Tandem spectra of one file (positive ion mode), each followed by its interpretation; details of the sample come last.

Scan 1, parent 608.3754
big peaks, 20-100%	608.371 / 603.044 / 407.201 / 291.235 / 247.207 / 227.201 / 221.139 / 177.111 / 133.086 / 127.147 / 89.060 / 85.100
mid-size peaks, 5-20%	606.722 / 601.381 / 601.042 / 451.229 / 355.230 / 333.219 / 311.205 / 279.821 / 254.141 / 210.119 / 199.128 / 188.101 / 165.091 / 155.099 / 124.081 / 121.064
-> Low-mass fragments fit 127.147 C9H19+, 89.060 C4H9O2+, 85.100 C6H13+. Possible markers: 89.060 (polyethylene glycol unit). Eluted at 6.1 min.

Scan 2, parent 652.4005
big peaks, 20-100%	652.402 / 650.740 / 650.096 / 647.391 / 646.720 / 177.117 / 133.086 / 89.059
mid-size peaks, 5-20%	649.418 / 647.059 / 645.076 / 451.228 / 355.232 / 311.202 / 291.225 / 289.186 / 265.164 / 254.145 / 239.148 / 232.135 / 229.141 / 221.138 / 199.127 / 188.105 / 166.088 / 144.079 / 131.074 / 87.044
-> Low-mass fragments fit 89.059 C4H9O2+, 87.044 C4H7O2+. Possible markers: 89.059 (polyethylene glycol unit). Eluted at 6.1 min.

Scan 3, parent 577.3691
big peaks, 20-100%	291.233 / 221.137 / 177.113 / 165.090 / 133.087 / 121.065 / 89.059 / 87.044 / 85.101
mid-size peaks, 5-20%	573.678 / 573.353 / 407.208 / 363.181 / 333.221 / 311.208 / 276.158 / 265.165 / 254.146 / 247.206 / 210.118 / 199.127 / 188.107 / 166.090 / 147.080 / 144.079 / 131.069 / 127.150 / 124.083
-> Low-mass fragments fit 89.059 C4H9O2+, 87.044 C4H7O2+, 85.101 C6H13+. Possible markers: 89.059 (polyethylene glycol unit). Eluted at 6.1 min.

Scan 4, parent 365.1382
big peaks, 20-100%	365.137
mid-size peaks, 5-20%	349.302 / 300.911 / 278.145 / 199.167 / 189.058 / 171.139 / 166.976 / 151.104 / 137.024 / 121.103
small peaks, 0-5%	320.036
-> Best ion formula, uncertain: C20H22NaO5+. This ion alone may not settle the call. Eluted at 6.1 min.

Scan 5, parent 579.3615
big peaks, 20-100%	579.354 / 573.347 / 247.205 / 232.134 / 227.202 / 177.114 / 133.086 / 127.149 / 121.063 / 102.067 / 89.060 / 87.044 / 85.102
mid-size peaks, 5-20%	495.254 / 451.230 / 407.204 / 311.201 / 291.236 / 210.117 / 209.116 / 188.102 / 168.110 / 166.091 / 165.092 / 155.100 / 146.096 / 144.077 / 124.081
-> Low-mass fragments fit 146.096 C10H12N+, 127.149 C9H19+, 89.060 C4H9O2+, 87.044 C4H7O2+, 85.102 C6H13+. Possible markers: 89.060 (polyethylene glycol unit). Eluted at 6.1 min.

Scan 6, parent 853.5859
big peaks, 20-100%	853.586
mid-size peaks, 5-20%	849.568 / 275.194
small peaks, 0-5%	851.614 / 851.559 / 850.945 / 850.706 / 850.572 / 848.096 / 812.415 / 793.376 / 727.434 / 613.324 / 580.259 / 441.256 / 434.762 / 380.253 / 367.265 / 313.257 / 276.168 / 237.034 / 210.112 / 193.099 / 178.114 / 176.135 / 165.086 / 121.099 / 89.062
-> Best ion formula, uncertain: C42H86NaO15+. This ion alone may not settle the call. Eluted at 6.0 min.

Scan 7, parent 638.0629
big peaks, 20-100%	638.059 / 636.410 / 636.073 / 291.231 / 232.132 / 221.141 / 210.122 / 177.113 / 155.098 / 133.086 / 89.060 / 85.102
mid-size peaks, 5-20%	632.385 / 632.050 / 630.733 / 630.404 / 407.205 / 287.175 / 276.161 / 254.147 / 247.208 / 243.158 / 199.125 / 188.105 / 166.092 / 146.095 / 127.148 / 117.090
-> Low-mass fragments fit 127.148 C9H19+, 89.060 C4H9O2+, 85.102 C6H13+. Possible markers: 89.060 (polyethylene glycol unit). Eluted at 6.1 min.

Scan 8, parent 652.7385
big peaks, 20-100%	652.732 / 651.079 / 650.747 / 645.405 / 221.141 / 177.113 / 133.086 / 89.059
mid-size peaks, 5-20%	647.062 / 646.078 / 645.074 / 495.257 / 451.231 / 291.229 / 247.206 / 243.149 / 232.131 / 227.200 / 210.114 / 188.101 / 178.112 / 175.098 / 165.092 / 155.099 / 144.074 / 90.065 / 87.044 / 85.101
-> Low-mass fragments fit 89.059 C4H9O2+, 87.044 C4H7O2+, 85.101 C6H13+. Possible markers: 89.059 (polyethylene glycol unit). Eluted at 6.1 min.

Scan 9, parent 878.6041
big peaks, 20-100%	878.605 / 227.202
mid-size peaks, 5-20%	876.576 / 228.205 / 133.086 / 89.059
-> Best ion formula, uncertain: C42H88NO17+. This spectrum alone may not be enough to confirm it. Eluted at 6.2 min.

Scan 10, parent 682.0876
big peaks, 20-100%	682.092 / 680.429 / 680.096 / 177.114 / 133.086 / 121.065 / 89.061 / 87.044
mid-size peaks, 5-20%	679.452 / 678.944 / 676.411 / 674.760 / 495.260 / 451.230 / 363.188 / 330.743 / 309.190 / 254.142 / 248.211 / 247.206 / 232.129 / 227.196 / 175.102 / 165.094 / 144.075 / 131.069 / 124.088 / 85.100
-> Low-mass fragments fit 89.061 C4H9O2+, 87.044 C4H7O2+. Possible markers: 89.061 (polyethylene glycol unit). Eluted at 6.1 min.

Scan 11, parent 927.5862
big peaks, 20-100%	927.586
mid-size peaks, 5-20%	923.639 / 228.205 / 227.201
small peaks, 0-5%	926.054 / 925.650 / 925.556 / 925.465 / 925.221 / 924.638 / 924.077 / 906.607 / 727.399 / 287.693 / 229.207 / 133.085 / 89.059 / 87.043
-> Best ion formula, uncertain: C44H88NaO18+. A better scan would help confirm this. Eluted at 6.2 min.

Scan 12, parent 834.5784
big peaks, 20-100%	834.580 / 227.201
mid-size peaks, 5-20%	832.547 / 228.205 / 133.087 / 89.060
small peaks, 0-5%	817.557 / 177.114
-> Likely CCCCCCCCCCCC(=O)OCCOCCOCCOCCOCCOCCOCCOCCOCCOCCOCCOCCOCCOCCO or a close isomer (C40H80O16, [M+NH4]+). Likely class: Fatty Acyls. Eluted at 6.2 min.
Peak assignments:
834.580 C40H84NO16+ (precursor)
227.201 C14H27O2+
89.060 C4H9O2+
Chance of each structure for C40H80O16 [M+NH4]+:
CCCCCCCCCCCC(=O)OCCOCCOCCOCCOCCOCCOCCOCCOCCOCCOCCOCCOCCOCCO: 0.76
something else: 0.24

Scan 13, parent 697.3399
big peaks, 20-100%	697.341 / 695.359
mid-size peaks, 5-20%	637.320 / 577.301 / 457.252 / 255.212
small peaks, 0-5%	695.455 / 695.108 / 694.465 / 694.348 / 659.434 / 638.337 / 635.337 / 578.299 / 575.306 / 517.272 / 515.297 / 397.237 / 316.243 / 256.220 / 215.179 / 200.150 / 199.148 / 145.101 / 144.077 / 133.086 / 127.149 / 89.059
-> Best ion formula, uncertain: C33H54NaO14+. A better scan would help confirm this. Eluted at 6.0 min.
Peak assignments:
697.341 C33H54NaO14+ (precursor)
635.337 C32H52NaO11+ (loss of CH2O3)
457.252 C25H38NaO6+
255.212 C19H27+
215.179 C16H23+
199.148 C15H19+
145.101 C11H13+
89.059 C4H9O2+

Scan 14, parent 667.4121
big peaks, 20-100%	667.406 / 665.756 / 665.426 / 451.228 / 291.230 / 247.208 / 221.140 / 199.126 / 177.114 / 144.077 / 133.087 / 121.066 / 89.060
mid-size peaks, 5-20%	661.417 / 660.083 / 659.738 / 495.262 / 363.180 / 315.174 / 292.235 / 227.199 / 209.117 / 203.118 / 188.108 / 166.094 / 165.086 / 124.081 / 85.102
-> Low-mass fragments fit 89.060 C4H9O2+, 85.102 C6H13+. Possible markers: 89.060 (polyethylene glycol unit). Eluted at 6.1 min.

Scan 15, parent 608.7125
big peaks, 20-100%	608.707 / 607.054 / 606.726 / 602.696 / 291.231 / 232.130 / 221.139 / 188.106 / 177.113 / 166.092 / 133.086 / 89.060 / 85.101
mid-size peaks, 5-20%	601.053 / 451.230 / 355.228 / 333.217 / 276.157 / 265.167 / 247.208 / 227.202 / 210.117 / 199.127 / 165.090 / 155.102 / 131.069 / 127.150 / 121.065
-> Low-mass fragments fit 121.065 C8H9O+, 89.060 C4H9O2+, 85.101 C6H13+. Possible markers: 89.060 (polyethylene glycol unit). Eluted at 6.1 min.

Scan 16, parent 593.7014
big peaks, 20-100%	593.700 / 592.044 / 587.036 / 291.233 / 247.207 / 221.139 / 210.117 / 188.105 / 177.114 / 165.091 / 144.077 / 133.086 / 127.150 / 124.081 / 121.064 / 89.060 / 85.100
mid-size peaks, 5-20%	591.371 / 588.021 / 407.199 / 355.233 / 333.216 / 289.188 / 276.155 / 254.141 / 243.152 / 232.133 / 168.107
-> Low-mass fragments fit 89.060 C4H9O2+. Possible markers: 89.060 (polyethylene glycol unit). Eluted at 6.1 min.

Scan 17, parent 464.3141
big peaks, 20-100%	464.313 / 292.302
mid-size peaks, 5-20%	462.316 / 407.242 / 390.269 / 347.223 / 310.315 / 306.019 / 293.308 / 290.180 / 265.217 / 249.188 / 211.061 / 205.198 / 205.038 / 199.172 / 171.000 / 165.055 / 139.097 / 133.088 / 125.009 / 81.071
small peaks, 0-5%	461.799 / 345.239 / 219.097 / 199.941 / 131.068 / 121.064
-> Ion formula C23H47NO6P+; adduct and structure open. A better scan would help confirm this. Eluted at 6.1 min.

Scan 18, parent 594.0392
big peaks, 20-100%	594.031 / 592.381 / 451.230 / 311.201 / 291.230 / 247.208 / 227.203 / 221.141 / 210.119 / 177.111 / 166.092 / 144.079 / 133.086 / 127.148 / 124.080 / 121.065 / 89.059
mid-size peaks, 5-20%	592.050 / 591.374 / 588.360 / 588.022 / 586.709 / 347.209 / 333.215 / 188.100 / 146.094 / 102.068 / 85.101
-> Low-mass fragments fit 127.148 C9H19+, 121.065 C8H9O+, 89.059 C4H9O2+, 85.101 C6H13+. Possible markers: 89.059 (polyethylene glycol unit). Eluted at 6.1 min.

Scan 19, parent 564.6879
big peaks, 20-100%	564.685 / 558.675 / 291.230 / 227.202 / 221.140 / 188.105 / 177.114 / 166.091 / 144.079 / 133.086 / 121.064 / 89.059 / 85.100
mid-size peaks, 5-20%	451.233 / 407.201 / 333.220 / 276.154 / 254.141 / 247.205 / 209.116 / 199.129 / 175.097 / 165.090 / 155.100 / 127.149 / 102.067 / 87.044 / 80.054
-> Low-mass fragments fit 89.059 C4H9O2+, 87.044 C4H7O2+, 85.100 C6H13+. Possible markers: 89.059 (polyethylene glycol unit). Eluted at 6.1 min.

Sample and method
Species: Homo sapiens
MS platform: maXis
Study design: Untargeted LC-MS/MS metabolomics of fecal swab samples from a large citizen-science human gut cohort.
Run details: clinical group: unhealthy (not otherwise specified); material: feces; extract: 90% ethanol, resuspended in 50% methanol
Title: AmericanGut3K dataset
Repository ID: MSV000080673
